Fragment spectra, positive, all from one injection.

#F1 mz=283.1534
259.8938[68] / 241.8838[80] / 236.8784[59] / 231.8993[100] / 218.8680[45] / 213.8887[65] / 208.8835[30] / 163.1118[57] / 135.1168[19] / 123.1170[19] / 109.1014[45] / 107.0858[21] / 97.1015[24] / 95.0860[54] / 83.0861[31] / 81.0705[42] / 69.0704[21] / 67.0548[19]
Best ion formula, uncertain: C15H23O5+. Retention 9.1 min.

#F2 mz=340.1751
340.1751[17] = C17H26NO6+ (precursor) / 322.1650[55] = C17H24NO5+ (loss of H2O) / 275.8969[12] / 235.1329[6] = C14H19O3+ / 203.1450[5] / 193.1225[100] = C12H17O2+ / 189.1285[8] = C13H17O+ / 184.0296[6] / 175.1116[48] = C12H15O+ / 154.0993[6] / 149.0966[17] = C10H13O+ / 106.0503[17] = C3H8NO3+ / 87.0861[6] / 82.9745[5]
Likely formula C17H25NO6 ([M+H]+, ion C17H26NO6+). (p = 0.79). Retention 9.2 min.
Ranked candidates for C17H25NO6 [M+H]+: CC(=O)CCCc1oc(CCC(=O)NC(CO)C(=O)O)c(C)c1C (in silico) 0.20; something else 0.80

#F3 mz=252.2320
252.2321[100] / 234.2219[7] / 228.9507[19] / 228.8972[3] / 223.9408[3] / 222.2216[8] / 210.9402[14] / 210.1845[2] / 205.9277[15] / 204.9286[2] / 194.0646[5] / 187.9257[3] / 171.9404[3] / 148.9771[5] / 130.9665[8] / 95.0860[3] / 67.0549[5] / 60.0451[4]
Neutral losses: H2O to 234.2219, CH2O to 222.2216. Small ions: 95.0860 C7H11+, 67.0549 C5H7+, 60.0451 C2H6NO+. Retention 9.2 min.

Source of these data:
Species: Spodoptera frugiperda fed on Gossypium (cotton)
MS platform: Q Exactive
Preparation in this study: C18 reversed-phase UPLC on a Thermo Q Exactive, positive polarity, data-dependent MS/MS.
Material: larval midgut content
Method: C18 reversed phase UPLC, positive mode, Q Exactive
Study: Massive Cotton pos gutcontent faeces
